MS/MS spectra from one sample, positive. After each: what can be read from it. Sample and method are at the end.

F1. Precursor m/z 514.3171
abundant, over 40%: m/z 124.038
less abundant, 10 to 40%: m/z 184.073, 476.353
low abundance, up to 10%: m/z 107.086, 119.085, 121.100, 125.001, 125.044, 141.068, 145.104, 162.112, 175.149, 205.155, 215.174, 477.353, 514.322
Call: Ion C30H44NO6+, likely [M+H]+ of C30H43NO6; structure open. Likely class: Steroids and steroid derivatives. This scan alone may not settle the call. Estimated probability 0.72. Retention time: 6.0 min.
Annotated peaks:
107.086 = C8H11+
119.085 = C9H11+
124.038 = C6H6NO2+
162.112 = C7H16NO3+
184.073 = C9H12O4+•
Possible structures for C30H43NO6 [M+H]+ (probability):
CC(CCC(=O)O)C1CCC2C3C(O)CC4CC(OC(=O)c5ccncc5)CCC4(C)C3CC(O)C12C 29%
CC(CCC(=O)O)C1CCC2C3C(O)CC4CC(OC(=O)c5cccnc5)CCC4(C)C3CC(O)C12C (in silico) 5%
CC(CCC(=O)OC(=O)c1ccccn1)C1CCC2C3C(O)CC4CC(O)CCC4(C)C3CC(O)C12C 3%
none of these 63%

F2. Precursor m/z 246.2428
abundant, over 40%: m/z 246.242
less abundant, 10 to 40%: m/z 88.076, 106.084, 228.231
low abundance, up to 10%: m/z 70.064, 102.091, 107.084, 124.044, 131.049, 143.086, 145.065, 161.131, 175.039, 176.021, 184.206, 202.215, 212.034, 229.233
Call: Ion C14H32NO2+, likely [M+H]+ of C14H31NO2; structure open. This scan alone may not settle the call. Estimated probability 0.74. Retention time: 4.5 min.
Annotated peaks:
70.064 = C4H8N+
88.076 = C4H10NO+
102.091 = C5H12NO+
107.084 = C8H11+
184.206 = C12H26N+
202.215 = C12H28NO+
228.231 = C14H30NO+
246.242 = C14H32NO2+ (precursor)
Possible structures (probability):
3-(undecylamino)propane-1,2-diol, CCCCCCCCCCCNCC(O)CO as [M+H]+ 9%
Myristic acid, CCCCCCCCCCCCCC(=O)O as [M+NH4]+ 8%
CCCCCCCCCCOCC(O)CNC as [M+H]+ (in silico) 5%
none of these 78%

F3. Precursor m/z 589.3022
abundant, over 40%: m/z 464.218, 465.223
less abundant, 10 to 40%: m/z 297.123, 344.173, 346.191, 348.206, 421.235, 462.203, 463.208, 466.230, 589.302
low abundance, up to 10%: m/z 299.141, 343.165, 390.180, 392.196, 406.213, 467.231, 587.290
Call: Ion C33H41N4O6+, likely [M+H]+ of C33H40N4O6; structure open. Estimated probability 0.83. Retention time: 4.6 min.
Annotated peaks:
297.123 = C17H17N2O3+
299.141 = C22H19O+
343.165 = C19H23N2O4+
344.173 = C22H22N3O+
346.191 = C24H26O2+•
348.206 = C22H26N3O+
390.180 = C23H24N3O3+
462.203 = C31H28NO3+
464.218 = C31H30NO3+
466.230 = C26H32N3O5+
589.302 = C33H41N4O6+ (precursor)
Possible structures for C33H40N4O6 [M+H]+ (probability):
CC=C1C(=CC2=NC(=Cc3[nH]c(CC4NC(=O)C(CC)=C4C)c(C)c3CCC(=O)O)C(CCC(=O)O)=C2C)NC(=O)C1C (in silico) 13%
none of these 87%

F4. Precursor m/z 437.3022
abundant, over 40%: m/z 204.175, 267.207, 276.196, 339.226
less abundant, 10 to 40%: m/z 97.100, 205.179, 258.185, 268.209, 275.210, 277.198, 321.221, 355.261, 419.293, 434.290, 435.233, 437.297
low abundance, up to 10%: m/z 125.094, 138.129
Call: Ion formula probably C27H42NaO3+. Another ion of the same compound would help confirm this. Retention time: 5.2 min.

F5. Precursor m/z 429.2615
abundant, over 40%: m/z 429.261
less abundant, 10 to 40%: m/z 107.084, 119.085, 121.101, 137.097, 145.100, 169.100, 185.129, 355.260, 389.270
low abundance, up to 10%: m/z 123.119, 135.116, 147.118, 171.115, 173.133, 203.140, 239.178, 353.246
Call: Ion C24H38NaO5+, likely [M+Na]+ of C24H38O5; structure open. Another ion of the same compound would help confirm this. Estimated probability 0.72. Retention time: 5.2 min.
Annotated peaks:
107.084 = C8H11+
119.085 = C9H11+
121.101 = C9H13+
135.116 = C10H15+
145.100 = C11H13+
169.100 = C13H13+
173.133 = C13H17+
203.140 = C12H20NaO+
239.178 = C18H23+
353.246 = C24H33O2+
355.260 = C22H36NaO2+
429.261 = C24H38NaO5+ (precursor)

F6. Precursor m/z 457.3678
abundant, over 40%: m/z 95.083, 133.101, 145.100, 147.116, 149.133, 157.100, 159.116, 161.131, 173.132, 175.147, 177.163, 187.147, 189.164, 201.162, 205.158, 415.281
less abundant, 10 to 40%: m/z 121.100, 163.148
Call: Ion C30H49O3+, likely [M+H]+ of C30H48O3; structure open. Estimated probability 0.73. Retention time: 5.9 min.
Annotated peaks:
121.100 = C9H13+
133.101 = C10H13+
145.100 = C11H13+
147.116 = C11H15+
149.133 = C11H17+
157.100 = C12H13+
159.116 = C12H15+
161.131 = C12H17+
163.148 = C12H19+
173.132 = C13H17+
175.147 = C13H19+
177.163 = C13H21+
187.147 = C14H19+
189.164 = C14H21+
201.162 = C15H21+
205.158 = C14H21O+

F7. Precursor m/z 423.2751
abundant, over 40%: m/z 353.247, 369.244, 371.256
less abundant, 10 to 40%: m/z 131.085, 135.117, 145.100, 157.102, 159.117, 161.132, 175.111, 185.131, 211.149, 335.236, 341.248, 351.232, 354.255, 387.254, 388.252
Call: Ion formula probably C24H39O6+. Retention time: 4.5 min.

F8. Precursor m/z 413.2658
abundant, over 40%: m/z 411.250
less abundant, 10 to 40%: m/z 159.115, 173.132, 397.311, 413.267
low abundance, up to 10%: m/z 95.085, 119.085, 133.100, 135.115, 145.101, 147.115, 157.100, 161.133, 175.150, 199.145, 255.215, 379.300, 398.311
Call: Ion C24H38NaO4+, likely [M+Na]+ of C24H38O4; structure open. Retention time: 5.7 min.

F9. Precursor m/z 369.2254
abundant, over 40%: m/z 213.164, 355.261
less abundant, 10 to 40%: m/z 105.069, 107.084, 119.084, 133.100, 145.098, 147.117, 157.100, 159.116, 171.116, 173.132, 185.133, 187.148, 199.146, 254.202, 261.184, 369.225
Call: Ion formula C18H34NaO6+; adduct and structure open. Another ion of the same compound would help confirm this. Estimated probability 0.94. Retention time: 4.6 min.
Annotated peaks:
105.069 = C8H9+
119.084 = C9H11+
133.100 = C10H13+
147.117 = C11H15+
157.100 = C12H13+
159.116 = C12H15+
171.116 = C13H15+
173.132 = C13H17+
185.133 = C14H17+
187.148 = C14H19+
213.164 = C16H21+
261.184 = C17H25O2+
369.225 = C18H34NaO6+ (precursor)

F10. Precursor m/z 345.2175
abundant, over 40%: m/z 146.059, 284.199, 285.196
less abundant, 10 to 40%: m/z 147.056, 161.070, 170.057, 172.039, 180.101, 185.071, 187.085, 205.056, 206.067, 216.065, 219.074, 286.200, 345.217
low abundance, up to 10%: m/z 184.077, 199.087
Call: Ion C20H29N2O3+, likely [M+H]+ of C20H28N2O3; structure open. Estimated probability 0.82. Retention time: 5.3 min.
Annotated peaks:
146.059 = C9H8NO+
161.070 = C9H9N2O+
172.039 = C10H6NO2+
180.101 = C10H14NO2+
185.071 = C11H9N2O+
187.085 = C11H11N2O+
206.067 = C10H10N2O3+•
216.065 = C12H10NO3+
284.199 = C19H26NO+
285.196 = C18H25N2O+
345.217 = C20H29N2O3+ (precursor)

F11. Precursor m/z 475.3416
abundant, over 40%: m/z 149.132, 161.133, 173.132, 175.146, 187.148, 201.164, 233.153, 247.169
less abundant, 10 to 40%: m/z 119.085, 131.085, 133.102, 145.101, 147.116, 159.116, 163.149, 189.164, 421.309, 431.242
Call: Ion C29H47O5+, likely [M+H]+ of C29H46O5; structure open. Estimated probability 0.91. Retention time: 5.6 min.
Annotated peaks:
119.085 = C9H11+
131.085 = C10H11+
133.102 = C10H13+
145.101 = C11H13+
147.116 = C11H15+
149.132 = C11H17+
159.116 = C12H15+
173.132 = C13H17+
187.148 = C14H19+
201.164 = C15H21+
233.153 = C15H21O2+
247.169 = C16H23O2+
421.309 = C29H41O2+

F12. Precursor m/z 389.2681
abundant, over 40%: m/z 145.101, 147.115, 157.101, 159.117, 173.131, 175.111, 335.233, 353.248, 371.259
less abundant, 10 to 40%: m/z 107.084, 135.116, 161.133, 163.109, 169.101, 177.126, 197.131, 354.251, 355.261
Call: Ion formula C24H37O4+; adduct and structure open. Estimated probability 1.00. Retention time: 4.6 min.
Annotated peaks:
107.084 = C8H11+
135.116 = C10H15+
145.101 = C11H13+
157.101 = C12H13+
159.117 = C12H15+
169.101 = C13H13+
173.131 = C13H17+
175.111 = C12H15O+
177.126 = C12H17O+
197.131 = C15H17+

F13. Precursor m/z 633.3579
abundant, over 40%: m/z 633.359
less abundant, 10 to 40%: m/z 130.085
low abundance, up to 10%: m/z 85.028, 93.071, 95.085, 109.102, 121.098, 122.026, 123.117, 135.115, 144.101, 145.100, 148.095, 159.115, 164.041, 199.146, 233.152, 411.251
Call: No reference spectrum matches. No confident formula. Small ions: 145.100 C11H13+, 144.101 C7H14NO2+, 95.085 C7H11+, 85.028 C4H5O2+. Retention time: 5.8 min.

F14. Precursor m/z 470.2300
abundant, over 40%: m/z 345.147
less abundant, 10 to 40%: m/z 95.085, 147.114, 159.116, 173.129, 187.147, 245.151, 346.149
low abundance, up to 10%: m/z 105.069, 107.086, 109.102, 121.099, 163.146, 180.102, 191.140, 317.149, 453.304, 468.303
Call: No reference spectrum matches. No confident formula. Small ions: 159.116 C12H15+, 107.086 C8H11+, 105.069 C8H9+, 95.085 C7H11+. Retention time: 4.3 min.

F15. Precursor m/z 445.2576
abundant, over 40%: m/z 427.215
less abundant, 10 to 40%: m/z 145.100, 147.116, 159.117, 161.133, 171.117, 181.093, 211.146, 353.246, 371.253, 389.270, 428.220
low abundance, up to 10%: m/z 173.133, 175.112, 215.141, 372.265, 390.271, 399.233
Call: Ion formula probably C24H38NaO6+. This scan alone may not settle the call. Retention time: 5.1 min.

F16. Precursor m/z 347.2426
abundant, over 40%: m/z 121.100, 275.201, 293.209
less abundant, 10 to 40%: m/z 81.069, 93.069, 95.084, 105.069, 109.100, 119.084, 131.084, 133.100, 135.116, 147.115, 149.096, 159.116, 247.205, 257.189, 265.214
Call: Ion C18H35O6+, likely [M+H]+ of C18H34O6; structure open. Likely class: Fatty Acyls. Estimated probability 0.98. Retention time: 4.6 min.
Annotated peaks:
81.069 = C6H9+
93.069 = C7H9+
95.084 = C7H11+
105.069 = C8H9+
109.100 = C8H13+
119.084 = C9H11+
121.100 = C9H13+
131.084 = C10H11+
133.100 = C10H13+
135.116 = C10H15+
147.115 = C11H15+
149.096 = C10H13O+
159.116 = C12H15+
247.205 = C17H27O+
257.189 = C18H25O+
265.214 = C17H29O2+
293.209 = C18H29O3+
Possible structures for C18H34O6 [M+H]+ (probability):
Phloionic acid, O=C(O)CCCCCCCC(O)C(O)CCCCCCCC(=O)O 30%
none of these 70%

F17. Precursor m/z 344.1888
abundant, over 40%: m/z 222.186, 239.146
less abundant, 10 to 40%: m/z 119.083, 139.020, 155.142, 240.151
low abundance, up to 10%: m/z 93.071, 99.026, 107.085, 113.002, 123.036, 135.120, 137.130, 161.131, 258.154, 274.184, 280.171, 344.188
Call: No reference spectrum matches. No confident formula. Small ions: 161.131 C12H17+, 107.085 C8H11+. Retention time: 5.0 min.

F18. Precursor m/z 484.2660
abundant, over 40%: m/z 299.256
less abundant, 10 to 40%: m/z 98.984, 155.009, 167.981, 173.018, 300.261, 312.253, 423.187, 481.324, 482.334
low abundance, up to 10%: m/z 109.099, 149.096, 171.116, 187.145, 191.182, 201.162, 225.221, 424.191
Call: Likely the lipid LPS 15:0 (C21H42NO9P, [M+H]+). Estimated probability 0.71. Retention time: 6.0 min.
Annotated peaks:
98.984 = H4O4P+
149.096 = C10H13O+
155.009 = C3H8O5P+
171.116 = C13H15+
225.221 = C15H29O+
299.256 = C18H35O3+
312.253 = C18H34NO3+

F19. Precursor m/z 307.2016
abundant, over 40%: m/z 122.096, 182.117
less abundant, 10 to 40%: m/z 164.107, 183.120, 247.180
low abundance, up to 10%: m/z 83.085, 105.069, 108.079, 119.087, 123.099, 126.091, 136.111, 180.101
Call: Ion formula probably C17H27N2O3+. Estimated probability 0.51. Retention time: 4.4 min.
Annotated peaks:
83.085 = C6H11+
122.096 = C8H12N+
126.091 = C7H12NO+
164.107 = C10H14NO+
180.101 = C10H14NO2+
182.117 = C10H16NO2+
247.180 = C15H23N2O+

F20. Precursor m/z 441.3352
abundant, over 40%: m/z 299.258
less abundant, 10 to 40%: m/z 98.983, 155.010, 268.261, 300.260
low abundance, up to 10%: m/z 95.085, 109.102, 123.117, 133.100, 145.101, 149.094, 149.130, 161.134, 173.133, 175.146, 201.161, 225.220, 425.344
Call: Ion formula C29H45O3+; adduct and structure open. This scan alone may not settle the call. Estimated probability 0.96. Retention time: 6.1 min.
Annotated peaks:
95.085 = C7H11+
123.117 = C9H15+
133.100 = C10H13+
299.258 = C18H35O3+
Possible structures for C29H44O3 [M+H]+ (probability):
Akebonic Acid, C=C1CCC2(C(=O)O)CCC3(C)C(=CCC4C5(C)CCC(O)C(C)(C)C5CCC43C)C2C1 11%
none of these 89%

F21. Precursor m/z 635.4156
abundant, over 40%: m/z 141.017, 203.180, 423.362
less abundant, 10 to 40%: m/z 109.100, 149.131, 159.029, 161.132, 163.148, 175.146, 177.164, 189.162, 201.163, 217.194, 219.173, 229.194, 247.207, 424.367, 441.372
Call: Ion C36H59O9+, likely [M+H]+ of C36H58O9; structure open. Estimated probability 0.87. Retention time: 5.8 min.
Annotated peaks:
109.100 = C8H13+
141.017 = C6H5O4+
149.131 = C11H17+
159.029 = C6H7O5+
161.132 = C12H17+
163.148 = C12H19+
175.146 = C13H19+
189.162 = C14H21+
201.163 = C15H21+
217.194 = C16H25+
219.173 = C15H23O+
229.194 = C17H25+
423.362 = C30H47O+
441.372 = C30H49O2+
Possible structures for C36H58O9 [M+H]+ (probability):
soyasapogenol B 3-O-beta-glucuronide, CC1(C)CC(O)C2(C)CCC3(C)C(=CCC4C5(C)CCC(OC6OC(C(=O)O)C(O)C(O)C6O)C(C)(CO)C5CCC43C)C2C1 17%
none of these 83%

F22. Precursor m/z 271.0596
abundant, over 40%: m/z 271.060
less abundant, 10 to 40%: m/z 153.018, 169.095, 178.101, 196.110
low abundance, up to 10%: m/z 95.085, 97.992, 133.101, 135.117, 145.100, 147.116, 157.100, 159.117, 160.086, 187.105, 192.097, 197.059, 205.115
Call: Ion formula C15H11O5+; adduct and structure open. This scan alone may not settle the call. Retention time: 4.4 min.

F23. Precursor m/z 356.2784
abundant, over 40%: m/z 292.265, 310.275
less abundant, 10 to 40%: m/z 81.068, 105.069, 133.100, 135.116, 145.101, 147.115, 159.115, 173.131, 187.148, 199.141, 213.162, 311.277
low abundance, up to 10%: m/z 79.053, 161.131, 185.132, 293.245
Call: Ion formula C20H38NO4+; adduct and structure open. This scan alone may not settle the call. Retention time: 5.1 min.

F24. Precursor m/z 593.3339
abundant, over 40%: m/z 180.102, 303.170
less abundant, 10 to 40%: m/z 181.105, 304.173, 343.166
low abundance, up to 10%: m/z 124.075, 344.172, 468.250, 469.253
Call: Tentatively Urobilinogen, CCC1=C(C)C(Cc2[nH]c(Cc3[nH]c(CC4NC(=O)C(C)=C4CC)c(C)c3CCC(=O)O)c(CCC(=O)O)c2C)NC1=O (C33H44N4O6, [M+H]+). Likely class: Tetrapyrroles and derivatives. Estimated probability 0.65. Retention time: 5.3 min.
Annotated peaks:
124.075 = C7H10NO+
180.102 = C10H14NO2+
303.170 = C17H23N2O3+
343.166 = C22H21N3O+•
468.250 = C31H34NO3+
Possible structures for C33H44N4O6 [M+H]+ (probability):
Urobilinogen, CCC1=C(C)C(Cc2[nH]c(Cc3[nH]c(CC4NC(=O)C(C)=C4CC)c(C)c3CCC(=O)O)c(CCC(=O)O)c2C)NC1=O 65%
CCC1=C(C)C(Cc2[nH]c(Cc3[nH]c(CC4NC(=O)C(CC)=C4C)c(C)c3CCC(=O)O)c(CCC(=O)O)c2C)NC1=O 6%
none of these 29%

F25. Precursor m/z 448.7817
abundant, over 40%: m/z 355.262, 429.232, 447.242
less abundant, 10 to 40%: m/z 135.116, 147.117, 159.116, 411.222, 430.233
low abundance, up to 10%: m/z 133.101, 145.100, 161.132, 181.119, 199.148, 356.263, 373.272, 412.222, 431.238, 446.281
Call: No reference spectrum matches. No confident formula. Small ions: 161.132 C12H17+, 159.116 C12H15+, 135.116 C10H15+. Retention time: 5.0 min.

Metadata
Species: Mus musculus
Mass spectrometer: maXis
Sample metadata: method: C18 reverse phase, positive ESI, Bruker maXis Impact; sex: female; material: feces; treatment: Salmonella infection; extract: 50% methanol; time: day 10; health: healthy
Dataset: SEED - Mouse Fecal Samples
Repository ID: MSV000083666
